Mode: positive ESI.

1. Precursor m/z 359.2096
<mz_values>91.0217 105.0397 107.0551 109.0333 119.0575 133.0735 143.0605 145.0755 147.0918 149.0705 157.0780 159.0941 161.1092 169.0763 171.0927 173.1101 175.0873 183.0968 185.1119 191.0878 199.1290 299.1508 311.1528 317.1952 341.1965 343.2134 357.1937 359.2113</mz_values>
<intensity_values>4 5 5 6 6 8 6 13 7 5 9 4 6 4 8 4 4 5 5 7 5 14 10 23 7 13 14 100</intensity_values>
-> Small ions: 169.0763 C11H9N2+, 149.0705 C8H9N2O+, 145.0755 C9H9N2+, 143.0605 C9H7N2+. No confident formula. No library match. RT 274 s.

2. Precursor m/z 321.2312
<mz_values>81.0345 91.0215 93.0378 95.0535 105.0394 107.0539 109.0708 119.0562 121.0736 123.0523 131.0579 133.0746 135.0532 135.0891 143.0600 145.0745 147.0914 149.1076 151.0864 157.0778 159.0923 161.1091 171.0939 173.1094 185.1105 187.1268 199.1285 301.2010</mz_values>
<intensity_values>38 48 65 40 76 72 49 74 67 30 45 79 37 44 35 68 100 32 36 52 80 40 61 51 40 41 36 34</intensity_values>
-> Small ions: 149.1076 C9H13N2+, 143.0600 C9H7N2+. No confident formula. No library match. RT 304 s.

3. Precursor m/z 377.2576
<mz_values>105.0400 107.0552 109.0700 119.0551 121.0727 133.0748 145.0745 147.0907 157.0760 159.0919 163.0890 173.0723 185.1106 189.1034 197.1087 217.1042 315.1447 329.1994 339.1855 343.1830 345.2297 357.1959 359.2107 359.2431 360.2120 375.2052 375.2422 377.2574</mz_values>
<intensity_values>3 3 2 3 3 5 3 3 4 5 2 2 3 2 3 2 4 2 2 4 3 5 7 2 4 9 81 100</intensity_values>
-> Small ions: 157.0760 C10H9N2+. No confident formula. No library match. RT 257 s.

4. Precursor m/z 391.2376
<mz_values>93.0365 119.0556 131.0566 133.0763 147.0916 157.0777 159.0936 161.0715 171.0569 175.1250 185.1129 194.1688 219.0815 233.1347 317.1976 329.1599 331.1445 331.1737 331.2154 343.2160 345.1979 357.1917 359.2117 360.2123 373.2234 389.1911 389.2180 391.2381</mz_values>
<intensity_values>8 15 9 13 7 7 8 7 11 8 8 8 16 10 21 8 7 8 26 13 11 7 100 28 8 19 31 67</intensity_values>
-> Precursor loses CH4O to 359.2117, C2H4O2 to 331.2154. No confident formula. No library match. RT 237 s.

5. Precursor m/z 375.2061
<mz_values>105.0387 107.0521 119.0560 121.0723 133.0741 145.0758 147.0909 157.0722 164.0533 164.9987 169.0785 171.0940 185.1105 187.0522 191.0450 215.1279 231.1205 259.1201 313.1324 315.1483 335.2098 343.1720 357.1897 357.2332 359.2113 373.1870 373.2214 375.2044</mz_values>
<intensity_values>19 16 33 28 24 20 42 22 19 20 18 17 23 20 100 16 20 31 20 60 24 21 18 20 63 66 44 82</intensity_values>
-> Small ions: 145.0758 C9H9N2+. No confident formula. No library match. RT 276 s.

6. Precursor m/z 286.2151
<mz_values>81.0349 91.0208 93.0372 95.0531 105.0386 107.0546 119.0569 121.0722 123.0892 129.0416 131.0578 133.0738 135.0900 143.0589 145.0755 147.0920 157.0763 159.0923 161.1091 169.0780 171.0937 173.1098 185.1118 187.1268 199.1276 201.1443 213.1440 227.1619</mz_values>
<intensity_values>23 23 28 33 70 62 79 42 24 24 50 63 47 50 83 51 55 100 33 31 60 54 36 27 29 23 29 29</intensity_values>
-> No confident formula. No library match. RT 271 s.

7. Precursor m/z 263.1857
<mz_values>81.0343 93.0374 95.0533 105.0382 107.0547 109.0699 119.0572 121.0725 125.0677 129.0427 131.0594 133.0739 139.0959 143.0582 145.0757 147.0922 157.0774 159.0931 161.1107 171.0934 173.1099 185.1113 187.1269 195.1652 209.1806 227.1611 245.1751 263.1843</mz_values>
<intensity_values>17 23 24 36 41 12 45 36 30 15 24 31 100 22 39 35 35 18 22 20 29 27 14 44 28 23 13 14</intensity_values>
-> Precursor loses H2O to 245.1751. Small ions: 145.0757 C9H9N2+. No confident formula. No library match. RT 234 s.

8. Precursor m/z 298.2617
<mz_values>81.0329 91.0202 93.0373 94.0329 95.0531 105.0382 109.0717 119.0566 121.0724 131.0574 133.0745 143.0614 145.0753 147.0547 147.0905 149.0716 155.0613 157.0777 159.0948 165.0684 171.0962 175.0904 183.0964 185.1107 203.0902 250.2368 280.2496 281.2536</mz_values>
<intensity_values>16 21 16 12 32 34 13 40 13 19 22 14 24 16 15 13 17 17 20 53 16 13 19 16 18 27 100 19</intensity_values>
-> Precursor loses H2O to 280.2496. No confident formula. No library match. RT 282 s.

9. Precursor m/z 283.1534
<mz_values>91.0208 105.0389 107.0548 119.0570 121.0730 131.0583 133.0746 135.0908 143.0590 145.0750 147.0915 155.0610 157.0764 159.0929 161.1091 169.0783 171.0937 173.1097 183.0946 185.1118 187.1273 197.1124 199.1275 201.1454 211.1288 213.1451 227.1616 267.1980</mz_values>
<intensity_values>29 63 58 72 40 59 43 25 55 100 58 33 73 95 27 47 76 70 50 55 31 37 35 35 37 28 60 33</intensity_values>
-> Small ions: 157.0764 C10H9N2+. No confident formula. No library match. RT 269 s.

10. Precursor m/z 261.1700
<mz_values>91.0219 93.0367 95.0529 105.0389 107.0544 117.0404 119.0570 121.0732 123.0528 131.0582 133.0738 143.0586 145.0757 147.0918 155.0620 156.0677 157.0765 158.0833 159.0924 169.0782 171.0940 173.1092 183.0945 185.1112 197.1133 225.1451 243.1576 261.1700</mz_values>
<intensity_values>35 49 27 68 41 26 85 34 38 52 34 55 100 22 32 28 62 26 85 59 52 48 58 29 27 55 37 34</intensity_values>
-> Small ions: 157.0765 C10H9N2+, 145.0757 C9H9N2+. No confident formula. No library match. RT 269 s.

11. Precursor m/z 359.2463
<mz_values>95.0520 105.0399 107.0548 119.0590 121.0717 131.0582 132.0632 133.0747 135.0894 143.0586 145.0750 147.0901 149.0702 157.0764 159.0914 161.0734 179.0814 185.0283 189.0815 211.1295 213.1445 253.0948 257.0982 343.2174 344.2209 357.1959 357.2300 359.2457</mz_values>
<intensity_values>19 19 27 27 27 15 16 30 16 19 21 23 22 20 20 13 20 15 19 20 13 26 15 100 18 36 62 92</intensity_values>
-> Small ions: 157.0764 C10H9N2+. No confident formula. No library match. RT 290 s.

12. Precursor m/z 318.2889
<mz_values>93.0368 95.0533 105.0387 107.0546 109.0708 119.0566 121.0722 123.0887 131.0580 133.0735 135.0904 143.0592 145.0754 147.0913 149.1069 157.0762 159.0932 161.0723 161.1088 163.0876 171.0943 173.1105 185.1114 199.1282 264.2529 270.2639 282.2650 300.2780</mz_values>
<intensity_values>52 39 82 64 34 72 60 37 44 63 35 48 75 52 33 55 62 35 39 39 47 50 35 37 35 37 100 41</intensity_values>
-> Precursor loses H2O to 300.2780. Small ions: 149.1069 C9H13N2+. No confident formula. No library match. RT 283 s.

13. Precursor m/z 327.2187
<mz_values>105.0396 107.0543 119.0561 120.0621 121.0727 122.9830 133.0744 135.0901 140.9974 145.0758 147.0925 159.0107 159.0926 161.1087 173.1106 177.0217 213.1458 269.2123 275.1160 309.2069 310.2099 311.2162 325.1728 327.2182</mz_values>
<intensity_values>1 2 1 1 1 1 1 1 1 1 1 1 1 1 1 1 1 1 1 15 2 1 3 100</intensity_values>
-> Precursor loses H2O to 309.2069. Formula candidates: C19H27N4O+ (19% of fragment height). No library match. RT 260 s.

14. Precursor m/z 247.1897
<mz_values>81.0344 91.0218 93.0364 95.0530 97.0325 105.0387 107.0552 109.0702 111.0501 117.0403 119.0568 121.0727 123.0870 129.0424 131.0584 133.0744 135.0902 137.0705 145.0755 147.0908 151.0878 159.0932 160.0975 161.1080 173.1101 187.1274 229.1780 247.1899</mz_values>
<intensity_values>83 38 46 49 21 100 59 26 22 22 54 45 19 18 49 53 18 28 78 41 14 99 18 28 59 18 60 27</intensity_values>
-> Precursor loses H2O to 229.1780. Small ions: 145.0755 C9H9N2+. No confident formula. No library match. RT 268 s.

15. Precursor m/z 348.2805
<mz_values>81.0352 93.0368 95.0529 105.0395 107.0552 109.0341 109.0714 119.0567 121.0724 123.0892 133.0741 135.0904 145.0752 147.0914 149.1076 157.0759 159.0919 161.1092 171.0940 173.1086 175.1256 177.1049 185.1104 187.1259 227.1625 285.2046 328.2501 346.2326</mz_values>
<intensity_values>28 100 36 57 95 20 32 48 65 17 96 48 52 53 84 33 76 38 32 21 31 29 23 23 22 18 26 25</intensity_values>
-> No confident formula. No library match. RT 221 s.

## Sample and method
Species: Sarcophyton glaucum
Instrument: maXis
Study design: Extracts of soft corals collected around an island in Indonesia were profiled by LC-MS/MS for molecular networking of diterpenoids such as cembranes. Samples are individual coral colonies plus reference samples, with no experimental intervention.
Extract: dichloromethane-methanol (1:1)
Material: soft coral, dried
Setting: marine, 5-30 m depth
Method: C18 reverse phase, ESI positive, maXis
Study: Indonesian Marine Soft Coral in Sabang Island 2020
